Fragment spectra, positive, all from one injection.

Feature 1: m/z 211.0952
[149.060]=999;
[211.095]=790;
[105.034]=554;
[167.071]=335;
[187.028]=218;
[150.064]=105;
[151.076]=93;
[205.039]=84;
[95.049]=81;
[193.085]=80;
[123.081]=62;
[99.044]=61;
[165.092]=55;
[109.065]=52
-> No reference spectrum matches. Tentative formulas, best first: C11H15O4+ (78% of fragment height). If right, neutral C11H14O4, [M+H]+. Assuming C11H15O4+: peaks explained: 193.085 C11H13O3+, 167.071 C9H11O3+, 165.092 C10H13O2+, 151.076 C9H11O2+, 149.060 C9H9O2+, 109.065 C7H9O+, 105.034 C7H5O+, 99.044 C5H7O2+, 95.049 C6H7O+. Observed at 0.7 min.

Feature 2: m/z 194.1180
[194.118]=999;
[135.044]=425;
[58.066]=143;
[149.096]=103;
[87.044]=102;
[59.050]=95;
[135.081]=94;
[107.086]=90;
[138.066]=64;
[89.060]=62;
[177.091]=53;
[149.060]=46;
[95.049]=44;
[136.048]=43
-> Likely formula C11H15NO2 ([M+H]+, ion C11H16NO2+). Observed at 0.7 min.
Peak formulas, by exact mass: m/z 58.066 C3H8N+ | m/z 59.050 C3H7O+ | m/z 87.044 C4H7O2+ | m/z 95.049 C6H7O+ loss of C5H9NO | m/z 107.086 C8H11+ loss of C3H5NO2 | m/z 135.044 C8H7O2+ loss of C3H9N | m/z 149.060 C9H9O2+ loss of C2H7N | m/z 177.091 C11H13O2+ loss of NH3 | m/z 194.118 precursor

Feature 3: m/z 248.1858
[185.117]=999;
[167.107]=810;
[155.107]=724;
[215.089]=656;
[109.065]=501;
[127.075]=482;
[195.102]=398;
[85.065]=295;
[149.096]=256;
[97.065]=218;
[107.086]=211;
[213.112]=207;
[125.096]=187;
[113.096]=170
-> Ion formula probably C12H26NO4+. Observed at 0.7 min.
Peak formulas, by exact mass: m/z 85.065 C5H9O+ | m/z 97.065 C6H9O+ | m/z 107.086 C8H11+ | m/z 109.065 C7H9O+ | m/z 113.096 C7H13O+ | m/z 127.075 C7H11O2+ | m/z 155.107 C9H15O2+ loss of C3H11NO2 | m/z 167.107 C10H15O2+ loss of C2H11NO2 | m/z 185.117 C10H17O3+ loss of C2H9NO

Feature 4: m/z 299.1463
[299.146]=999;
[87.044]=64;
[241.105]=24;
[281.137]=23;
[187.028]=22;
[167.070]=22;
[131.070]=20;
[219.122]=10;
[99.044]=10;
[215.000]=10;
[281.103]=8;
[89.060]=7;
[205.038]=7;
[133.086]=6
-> Likely formula C13H24O6 ([M+Na]+, ion C13H24NaO6+). Observed at 0.7 min.
Peak formulas, by exact mass: m/z 87.044 C4H7O2+ | m/z 89.060 C4H9O2+ | m/z 99.044 C5H7O2+ | m/z 131.070 C6H11O3+ | m/z 219.122 C10H19O5+ loss of C3H5NaO | m/z 241.105 C10H18NaO5+ loss of C3H6O | m/z 281.137 C13H22NaO5+ loss of H2O | m/z 299.146 precursor
Candidates for C13H24O6 [M+Na]+, with the chance of each: CC1(C)OCC(C(O)C(O)C2(C)COC(C)(C)O2)O1 6% | 1,3-bis(2,2-dimethyl-1,3-dioxolan-4-yl)propane-1,2-diol, CC1(C)OCC(CC(O)C(O)C2COC(C)(C)O2)O1 5% | something else 89%

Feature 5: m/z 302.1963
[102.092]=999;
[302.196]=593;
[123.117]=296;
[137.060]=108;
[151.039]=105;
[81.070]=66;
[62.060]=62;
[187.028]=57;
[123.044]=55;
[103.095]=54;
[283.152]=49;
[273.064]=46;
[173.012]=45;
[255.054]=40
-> [M+H]+ of C15H27NO5; best candidate, uncertain: CC1(C)CC(OC(=O)CCC(=O)O)CC(C)(C)N1CCO. Observed at 0.7 min.
Peak formulas, by exact mass: m/z 62.060 C2H8NO+ | m/z 81.070 C6H9+ | m/z 102.092 C5H12NO+ | m/z 123.044 C7H7O2+ | m/z 123.117 C9H15+ | m/z 137.060 C8H9O2+ | m/z 151.039 C8H7O3+ | m/z 302.196 precursor
Candidates for C15H27NO5 [M+H]+, with the chance of each: CC1(C)CC(OC(=O)CCC(=O)O)CC(C)(C)N1CCO 61% | CC1(C)CC(O)CC(C)(C)N1CCOC(=O)CCC(=O)O 5% | CCON1C(C)(C)CC(OC(=O)CCC(=O)O)CC1(C)C 4% | CC(O)N1C(C)(C)CC(OC(=O)CCC(=O)O)CC1(C)C 3% | something else 27%

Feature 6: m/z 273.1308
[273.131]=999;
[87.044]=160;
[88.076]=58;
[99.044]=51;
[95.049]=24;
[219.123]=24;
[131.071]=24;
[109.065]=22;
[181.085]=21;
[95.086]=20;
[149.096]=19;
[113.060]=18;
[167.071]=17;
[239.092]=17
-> Ion formula probably C11H22NaO6+. A better scan would help confirm this. Observed at 0.7 min.
Peak formulas, by exact mass: m/z 87.044 C4H7O2+ | m/z 95.049 C6H7O+ | m/z 95.086 C7H11+ | m/z 99.044 C5H7O2+ | m/z 109.065 C7H9O+ | m/z 113.060 C6H9O2+ | m/z 131.071 C6H11O3+ | m/z 167.071 C9H11O3+ | m/z 219.123 C10H19O5+ loss of CH3NaO | m/z 273.131 precursor

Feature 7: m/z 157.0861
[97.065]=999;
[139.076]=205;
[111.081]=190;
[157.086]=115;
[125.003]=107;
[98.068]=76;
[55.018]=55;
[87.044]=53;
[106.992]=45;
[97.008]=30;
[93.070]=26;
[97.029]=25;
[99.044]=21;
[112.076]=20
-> Likely formula C8H12O3 ([M+H]+, ion C8H13O3+). Observed at 0.7 min.
Peak formulas, by exact mass: m/z 55.018 C3H3O+ | m/z 87.044 C4H7O2+ loss of C4H6O | m/z 97.065 C6H9O+ loss of C2H4O2 | m/z 111.081 C7H11O+ loss of CH2O2 | m/z 139.076 C8H11O2+ loss of H2O | m/z 157.086 precursor
Candidates for C8H12O3 [M+H]+, with the chance of each: 6-(2-oxopropyl)oxan-2-one, CC(=O)CC1CCCC(=O)O1 14% | 5-butanoyloxolan-2-one, CCCC(=O)C1CCC(=O)O1 8% | 3-(3-oxobutyl)oxolan-2-one, CC(=O)CCC1CCOC1=O 4% | something else 74%

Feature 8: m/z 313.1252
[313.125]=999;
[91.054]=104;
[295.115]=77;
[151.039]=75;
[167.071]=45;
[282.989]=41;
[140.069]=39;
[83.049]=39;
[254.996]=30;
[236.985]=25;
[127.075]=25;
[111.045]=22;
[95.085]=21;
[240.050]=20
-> Ion formula probably C13H22NaO7+. A better scan would help confirm this. Observed at 0.7 min.
Peak formulas, by exact mass: m/z 83.049 C5H7O+ | m/z 91.054 C7H7+ | m/z 95.085 C7H11+ | m/z 111.045 C6H7O2+ | m/z 127.075 C7H11O2+ | m/z 151.039 C8H7O3+ | m/z 167.071 C9H11O3+ | m/z 295.115 C13H20NaO6+ loss of H2O | m/z 313.125 precursor

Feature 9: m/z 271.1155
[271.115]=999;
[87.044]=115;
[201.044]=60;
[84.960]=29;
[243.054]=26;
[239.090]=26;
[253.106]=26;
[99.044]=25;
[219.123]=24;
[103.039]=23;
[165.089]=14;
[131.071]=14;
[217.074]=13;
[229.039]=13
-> Ion formula probably C11H20NaO6+. Observed at 0.8 min.
Peak formulas, by exact mass: m/z 87.044 C4H7O2+ | m/z 99.044 C5H7O2+ | m/z 103.039 C4H7O3+ | m/z 131.071 C6H11O3+ | m/z 165.089 C8H14NaO2+ | m/z 219.123 C10H19O5+ loss of CHNaO | m/z 239.090 C10H16NaO5+ loss of CH4O | m/z 253.106 C11H18NaO5+ loss of H2O | m/z 271.115 precursor

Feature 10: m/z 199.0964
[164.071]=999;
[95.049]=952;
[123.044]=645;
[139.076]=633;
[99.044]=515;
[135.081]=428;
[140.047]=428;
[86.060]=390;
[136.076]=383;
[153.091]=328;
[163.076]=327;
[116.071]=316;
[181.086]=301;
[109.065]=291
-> Likely formula C10H14O4 ([M+H]+, ion C10H15O4+). Observed at 0.8 min.
Peak formulas, by exact mass: m/z 95.049 C6H7O+ | m/z 99.044 C5H7O2+ | m/z 109.065 C7H9O+ loss of C3H6O3 | m/z 123.044 C7H7O2+ loss of C3H8O2 | m/z 139.076 C8H11O2+ loss of C2H4O2 | m/z 153.091 C9H13O2+ loss of CH2O2 | m/z 163.076 C10H11O2+ loss of 2 H2O | m/z 181.086 C10H13O3+ loss of H2O

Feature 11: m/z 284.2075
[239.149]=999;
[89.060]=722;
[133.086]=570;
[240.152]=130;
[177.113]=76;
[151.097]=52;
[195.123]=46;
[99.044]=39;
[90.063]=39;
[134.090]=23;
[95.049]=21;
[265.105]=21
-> [M+NH4]+ of C12H26O6; best candidate, uncertain: 3,6,9,12,15-Pentaoxaheptadecan-1-ol, CCOCCOCCOCCOCCOCCO. Class: Organooxygen compounds. Observed at 0.8 min.
Peak formulas, by exact mass: m/z 89.060 C4H9O2+ | m/z 151.097 C6H15O4+ | m/z 195.123 C8H19O5+ loss of C4H11NO | m/z 239.149 C10H23O6+ loss of C2H7N
Candidates for C12H26O6 [M+NH4]+, with the chance of each: 3,6,9,12,15-Pentaoxaheptadecan-1-ol, CCOCCOCCOCCOCCOCCO 54% | something else 46%

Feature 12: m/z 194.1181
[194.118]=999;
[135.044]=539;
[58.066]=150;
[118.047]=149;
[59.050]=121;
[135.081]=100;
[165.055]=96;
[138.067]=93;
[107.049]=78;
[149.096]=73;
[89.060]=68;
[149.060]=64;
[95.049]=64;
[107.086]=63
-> Likely formula C11H15NO2 ([M+H]+, ion C11H16NO2+). Observed at 0.9 min.
Peak formulas, by exact mass: m/z 58.066 C3H8N+ | m/z 59.050 C3H7O+ | m/z 95.049 C6H7O+ loss of C5H9NO | m/z 107.049 C7H7O+ loss of C4H9NO | m/z 107.086 C8H11+ loss of C3H5NO2 | m/z 135.044 C8H7O2+ loss of C3H9N | m/z 149.060 C9H9O2+ loss of C2H7N | m/z 194.118 precursor

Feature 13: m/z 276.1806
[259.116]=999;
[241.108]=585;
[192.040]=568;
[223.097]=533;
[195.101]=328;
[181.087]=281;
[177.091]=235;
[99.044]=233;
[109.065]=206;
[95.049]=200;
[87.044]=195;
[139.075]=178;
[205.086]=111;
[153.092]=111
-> Ion formula probably C13H26NO5+. This ion alone may not settle the call. Observed at 0.9 min.

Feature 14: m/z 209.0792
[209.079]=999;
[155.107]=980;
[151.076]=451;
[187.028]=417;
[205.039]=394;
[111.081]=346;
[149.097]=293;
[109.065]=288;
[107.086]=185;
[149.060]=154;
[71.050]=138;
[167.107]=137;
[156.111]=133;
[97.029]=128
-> Ion formula C9H14NaO4+; adduct and structure open. This ion alone may not settle the call. Observed at 0.9 min.

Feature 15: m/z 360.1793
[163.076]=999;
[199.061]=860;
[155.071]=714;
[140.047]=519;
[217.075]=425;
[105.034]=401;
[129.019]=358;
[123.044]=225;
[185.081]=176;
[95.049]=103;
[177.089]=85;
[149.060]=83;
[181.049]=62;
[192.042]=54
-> Ion formula probably C20H26NO5+. Observed at 0.9 min.
Peak formulas, by exact mass: m/z 95.049 C6H7O+ | m/z 105.034 C7H5O+ | m/z 123.044 C7H7O2+ | m/z 129.019 C5H5O4+ | m/z 149.060 C9H9O2+ | m/z 155.071 C8H11O3+ | m/z 163.076 C10H11O2+ | m/z 181.049 C9H9O4+ | m/z 185.081 C9H13O4+ | m/z 199.061 C9H11O5+

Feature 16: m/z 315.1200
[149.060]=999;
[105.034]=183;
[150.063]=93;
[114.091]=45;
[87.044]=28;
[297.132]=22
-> [M+H]+ of C18H18O5; best candidate, uncertain: Diethylene glycol dibenzoate, O=C(OCCOCCOC(=O)c1ccccc1)c1ccccc1. A better scan would help confirm this. Observed at 1.0 min.
Peak formulas, by exact mass: m/z 105.034 C7H5O+ | m/z 149.060 C9H9O2+
Candidates for C18H18O5 [M+H]+, with the chance of each: Diethylene glycol dibenzoate, O=C(OCCOCCOC(=O)c1ccccc1)c1ccccc1 56% | something else 44%

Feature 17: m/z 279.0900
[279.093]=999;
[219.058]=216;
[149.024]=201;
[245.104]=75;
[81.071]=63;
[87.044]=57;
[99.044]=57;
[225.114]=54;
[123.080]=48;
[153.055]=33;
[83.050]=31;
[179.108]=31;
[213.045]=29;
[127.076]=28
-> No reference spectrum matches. Tentative formulas, best first: C12H15N4O2S+ (83% of fragment height). Precursor loses H2S to 245.104. By mass alone: 87.044 C4H7O2+, 81.071 C6H9+. Observed at 1.0 min.

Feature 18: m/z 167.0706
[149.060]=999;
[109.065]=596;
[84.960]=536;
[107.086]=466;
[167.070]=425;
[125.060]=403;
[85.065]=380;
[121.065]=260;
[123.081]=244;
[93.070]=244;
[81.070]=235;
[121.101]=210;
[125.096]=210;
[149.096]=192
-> Likely formula C9H10O3 ([M+H]+, ion C9H11O3+). Observed at 1.0 min.
Peak formulas, by exact mass: m/z 81.070 C6H9+ loss of C3H2O3 | m/z 85.065 C5H9O+ loss of C4H2O2 | m/z 93.070 C7H9+ loss of C2H2O3 | m/z 109.065 C7H9O+ loss of C2H2O2 | m/z 121.065 C8H9O+ loss of CH2O2 | m/z 125.060 C7H9O2+ loss of C2H2O | m/z 149.060 C9H9O2+ loss of H2O | m/z 167.070 precursor

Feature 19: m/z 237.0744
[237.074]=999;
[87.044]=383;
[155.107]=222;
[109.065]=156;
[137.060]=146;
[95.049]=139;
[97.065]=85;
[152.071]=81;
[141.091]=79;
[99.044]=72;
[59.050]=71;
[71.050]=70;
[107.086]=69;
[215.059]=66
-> Likely formula C10H14O5 ([M+Na]+, ion C10H14NaO5+). Observed at 1.0 min.
Peak formulas, by exact mass: m/z 59.050 C3H7O+ | m/z 71.050 C4H7O+ | m/z 87.044 C4H7O2+ | m/z 95.049 C6H7O+ | m/z 97.065 C6H9O+ | m/z 99.044 C5H7O2+ | m/z 107.086 C8H11+ | m/z 109.065 C7H9O+ | m/z 137.060 C8H9O2+ | m/z 141.091 C8H13O2+ loss of C2HNaO3 | m/z 237.074 precursor

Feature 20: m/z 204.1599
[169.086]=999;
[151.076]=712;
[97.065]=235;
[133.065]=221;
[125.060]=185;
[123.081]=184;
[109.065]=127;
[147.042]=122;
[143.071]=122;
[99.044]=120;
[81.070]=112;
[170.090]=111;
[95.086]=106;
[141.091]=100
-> Ion formula probably C10H22NO3+. Much of the strong signal is not assigned to this ion. Observed at 1.1 min.

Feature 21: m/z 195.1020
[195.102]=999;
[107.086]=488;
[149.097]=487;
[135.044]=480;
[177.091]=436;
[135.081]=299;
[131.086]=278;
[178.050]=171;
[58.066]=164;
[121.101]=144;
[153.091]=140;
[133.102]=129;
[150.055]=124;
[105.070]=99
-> Likely formula C11H14O3 ([M+H]+, ion C11H15O3+). Observed at 1.1 min.
Peak formulas, by exact mass: m/z 105.070 C8H9+ loss of C3H6O3 | m/z 107.086 C8H11+ loss of C3H4O3 | m/z 131.086 C10H11+ loss of CH2O2 + H2O | m/z 135.044 C8H7O2+ loss of C3H8O | m/z 153.091 C9H13O2+ loss of C2H2O | m/z 177.091 C11H13O2+ loss of H2O | m/z 195.102 precursor

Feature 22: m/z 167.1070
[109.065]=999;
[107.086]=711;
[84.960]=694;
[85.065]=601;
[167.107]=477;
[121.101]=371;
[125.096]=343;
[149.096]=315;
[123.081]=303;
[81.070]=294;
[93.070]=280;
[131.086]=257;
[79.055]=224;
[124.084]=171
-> Likely formula C10H14O2 ([M+H]+, ion C10H15O2+). Observed at 1.2 min.
Peak formulas, by exact mass: m/z 79.055 C6H7+ loss of C4H8O2 | m/z 81.070 C6H9+ loss of C4H6O2 | m/z 85.065 C5H9O+ loss of C5H6O | m/z 93.070 C7H9+ loss of C3H6O2 | m/z 107.086 C8H11+ loss of C2H4O2 | m/z 109.065 C7H9O+ loss of C3H6O | m/z 131.086 C10H11+ loss of 2 H2O | m/z 167.107 precursor

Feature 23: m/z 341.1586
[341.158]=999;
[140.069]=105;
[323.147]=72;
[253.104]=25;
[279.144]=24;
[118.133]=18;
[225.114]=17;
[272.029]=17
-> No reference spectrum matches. Tentative formulas, best first: C16H22N4NaO3+ (90% of fragment height). Precursor loses H2O to 323.147. By mass alone: 118.133 C5H16N3+. Observed at 1.2 min.

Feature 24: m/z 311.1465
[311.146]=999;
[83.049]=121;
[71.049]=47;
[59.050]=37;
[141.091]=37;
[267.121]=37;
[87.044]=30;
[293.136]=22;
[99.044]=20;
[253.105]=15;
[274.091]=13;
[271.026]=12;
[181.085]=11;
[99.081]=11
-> Ion formula probably C14H24NaO6+. Observed at 1.3 min.
Peak formulas, by exact mass: m/z 59.050 C3H7O+ | m/z 71.049 C4H7O+ | m/z 83.049 C5H7O+ | m/z 87.044 C4H7O2+ | m/z 99.044 C5H7O2+ | m/z 99.081 C6H11O+ | m/z 141.091 C8H13O2+ | m/z 293.136 C14H22NaO5+ loss of H2O | m/z 311.146 precursor
Candidates for C14H24O6 [M+Na]+, with the chance of each: oscr#13, CC1OC(OCCCCCC=CC(=O)O)C(O)CC1O 11% | ascr#13, CC(CCCC=CC(=O)O)OC1OC(C)C(O)CC1O 4% | something else 85%

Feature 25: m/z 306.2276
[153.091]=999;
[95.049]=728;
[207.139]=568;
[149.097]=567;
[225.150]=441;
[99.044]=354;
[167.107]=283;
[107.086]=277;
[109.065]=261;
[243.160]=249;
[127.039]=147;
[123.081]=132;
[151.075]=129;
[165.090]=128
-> Ion formula probably C15H32NO5+. This ion alone may not settle the call. Observed at 1.3 min.
Peak formulas, by exact mass: m/z 95.049 C6H7O+ | m/z 99.044 C5H7O2+ | m/z 107.086 C8H11+ | m/z 109.065 C7H9O+ | m/z 127.039 C6H7O3+ | m/z 151.075 C9H11O2+ | m/z 153.091 C9H13O2+ | m/z 165.090 C10H13O2+ | m/z 167.107 C10H15O2+ | m/z 207.139 C13H19O2+ loss of C2H13NO3 | m/z 225.150 C13H21O3+ loss of C2H11NO2 | m/z 243.160 C13H23O4+ loss of C2H9NO

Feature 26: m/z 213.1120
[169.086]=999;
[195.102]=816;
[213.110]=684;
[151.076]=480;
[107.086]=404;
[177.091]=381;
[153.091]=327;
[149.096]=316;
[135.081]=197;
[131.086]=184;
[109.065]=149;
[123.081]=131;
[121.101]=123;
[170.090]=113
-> Ion formula C11H17O4+; adduct and structure open. A better scan would help confirm this. Observed at 1.3 min.
Peak formulas, by exact mass: m/z 107.086 C8H11+ | m/z 109.065 C7H9O+ | m/z 131.086 C10H11+ loss of CH6O4 | m/z 151.076 C9H11O2+ loss of C2H6O2 | m/z 153.091 C9H13O2+ loss of C2H4O2 | m/z 169.086 C9H13O3+ loss of C2H4O | m/z 177.091 C11H13O2+ loss of 2 H2O | m/z 195.102 C11H15O3+ loss of H2O | m/z 213.110 precursor

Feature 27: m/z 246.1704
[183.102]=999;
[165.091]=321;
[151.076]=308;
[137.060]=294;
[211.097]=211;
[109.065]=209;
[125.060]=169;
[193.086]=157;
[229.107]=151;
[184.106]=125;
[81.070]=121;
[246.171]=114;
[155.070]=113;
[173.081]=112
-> Ion formula probably C12H24NO4+. Observed at 1.3 min.
Peak formulas, by exact mass: m/z 81.070 C6H9+ | m/z 109.065 C7H9O+ | m/z 125.060 C7H9O2+ | m/z 151.076 C9H11O2+ loss of C3H13NO2 | m/z 165.091 C10H13O2+ loss of C2H11NO2 | m/z 173.081 C8H13O4+ loss of C4H11N | m/z 183.102 C10H15O3+ loss of C2H9NO | m/z 246.171 precursor

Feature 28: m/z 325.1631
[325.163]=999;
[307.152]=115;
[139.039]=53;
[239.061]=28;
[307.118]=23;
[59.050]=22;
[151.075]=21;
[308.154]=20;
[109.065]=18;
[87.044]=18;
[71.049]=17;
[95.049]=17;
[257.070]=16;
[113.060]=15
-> Ion formula probably C15H26NaO6+. A better scan would help confirm this. Observed at 1.4 min.
Peak formulas, by exact mass: m/z 59.050 C3H7O+ | m/z 71.049 C4H7O+ | m/z 87.044 C4H7O2+ | m/z 95.049 C6H7O+ | m/z 109.065 C7H9O+ | m/z 113.060 C6H9O2+ | m/z 139.039 C7H7O3+ | m/z 151.075 C9H11O2+ | m/z 307.152 C15H24NaO5+ loss of H2O | m/z 325.163 precursor

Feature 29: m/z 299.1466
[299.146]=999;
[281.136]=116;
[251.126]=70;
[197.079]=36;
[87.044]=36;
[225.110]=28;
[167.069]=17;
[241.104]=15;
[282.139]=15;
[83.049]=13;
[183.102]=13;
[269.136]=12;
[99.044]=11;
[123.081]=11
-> Likely formula C13H24O6 ([M+Na]+, ion C13H24NaO6+). A better scan would help confirm this. Observed at 1.4 min.
Peak formulas, by exact mass: m/z 83.049 C5H7O+ | m/z 87.044 C4H7O2+ | m/z 99.044 C5H7O2+ | m/z 167.069 C7H12NaO3+ | m/z 183.102 C10H15O3+ | m/z 197.079 C8H14NaO4+ | m/z 225.110 C10H18NaO4+ loss of C3H6O2 | m/z 241.104 C10H18NaO5+ loss of C3H6O | m/z 251.126 C12H20NaO4+ loss of CH4O2 | m/z 269.136 C12H22NaO5+ loss of CH2O | m/z 281.136 C13H22NaO5+ loss of H2O | m/z 299.146 precursor

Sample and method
Species: Homo sapiens
Instrument: Q Exactive
Run details: method: C18 reverse phase, positive ESI, Q Exactive; time: day 7; extract: ethanol-water (9:1); material: arm skin swab
